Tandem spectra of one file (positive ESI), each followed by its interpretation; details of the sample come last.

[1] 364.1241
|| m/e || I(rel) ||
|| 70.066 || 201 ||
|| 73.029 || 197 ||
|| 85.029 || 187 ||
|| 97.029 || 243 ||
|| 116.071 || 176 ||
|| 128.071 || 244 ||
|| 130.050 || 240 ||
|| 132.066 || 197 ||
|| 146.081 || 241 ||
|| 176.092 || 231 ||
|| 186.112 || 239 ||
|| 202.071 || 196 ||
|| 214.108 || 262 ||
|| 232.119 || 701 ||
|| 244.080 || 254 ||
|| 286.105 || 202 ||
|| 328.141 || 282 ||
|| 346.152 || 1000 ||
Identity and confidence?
Tentative composition C14H22NO10+. (p = 0.73). tR 189 s.
Fragment ions: 286.105 = C13H18O7+• | 232.119 = C10H18NO5+ | 214.108 = C10H16NO4+ | 202.071 = C8H12NO5+ | 176.092 = C7H14NO4+ | 146.081 = C6H12NO3+ | 132.066 = C5H10NO3+ | 130.050 = C5H8NO3+ | 128.071 = C6H10NO2+ | 116.071 = C5H10NO2+ | 97.029 = C5H5O2+ | 85.029 = C4H5O2+ | 73.029 = C3H5O2+ | 70.066 = C4H8N+

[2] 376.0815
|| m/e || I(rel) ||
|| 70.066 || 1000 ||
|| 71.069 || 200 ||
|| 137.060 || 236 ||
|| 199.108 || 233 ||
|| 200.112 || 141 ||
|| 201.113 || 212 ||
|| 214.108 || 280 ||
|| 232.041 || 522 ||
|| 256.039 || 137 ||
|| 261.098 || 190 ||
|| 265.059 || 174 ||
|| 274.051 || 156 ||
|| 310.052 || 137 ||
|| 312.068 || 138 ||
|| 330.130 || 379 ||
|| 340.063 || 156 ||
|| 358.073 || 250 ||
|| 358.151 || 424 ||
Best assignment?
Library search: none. No confident formula. Precursor loses H2O to 358.073, 2 H2O to 340.063, CH2O2 + H2O to 312.068. By mass alone: 70.066 C4H8N+. Possible markers: 70.066 (proline immonium). tR 189 s.

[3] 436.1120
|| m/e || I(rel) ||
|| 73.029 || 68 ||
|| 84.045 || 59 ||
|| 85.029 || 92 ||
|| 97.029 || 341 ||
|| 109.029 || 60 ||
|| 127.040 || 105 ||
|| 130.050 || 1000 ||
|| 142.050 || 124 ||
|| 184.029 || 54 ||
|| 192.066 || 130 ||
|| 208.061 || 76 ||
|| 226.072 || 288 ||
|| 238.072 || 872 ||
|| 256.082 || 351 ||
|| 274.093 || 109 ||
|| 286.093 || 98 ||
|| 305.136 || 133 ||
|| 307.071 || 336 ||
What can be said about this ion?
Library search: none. Candidate ion formulas, none certain: C13H26NO13S+ (score 0.14, explains 93%). Precursor loses C5H7NO3 to 307.071. By mass alone: 142.050 C6H8NO3+, 130.050 C5H8NO3+, 127.040 C6H7O3+, 109.029 C6H5O2+, 97.029 C5H5O2+, 85.029 C4H5O2+, 84.045 C4H6NO+, 73.029 C3H5O2+. tR 189 s.

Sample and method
Source given for the study: cereal vinegar sediment (food)
Instrument: Q Exactive HF-X
Study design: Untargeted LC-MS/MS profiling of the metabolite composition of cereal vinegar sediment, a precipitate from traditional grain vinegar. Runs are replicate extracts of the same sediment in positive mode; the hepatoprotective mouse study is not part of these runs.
Method: positive mode, HSS T3, Q Exactive HF-X
Extract: 80% methanol
Material: cereal vinegar sediment
Title: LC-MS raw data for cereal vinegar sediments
Tags: cereal vinegar sediment, LC-MS
MassIVE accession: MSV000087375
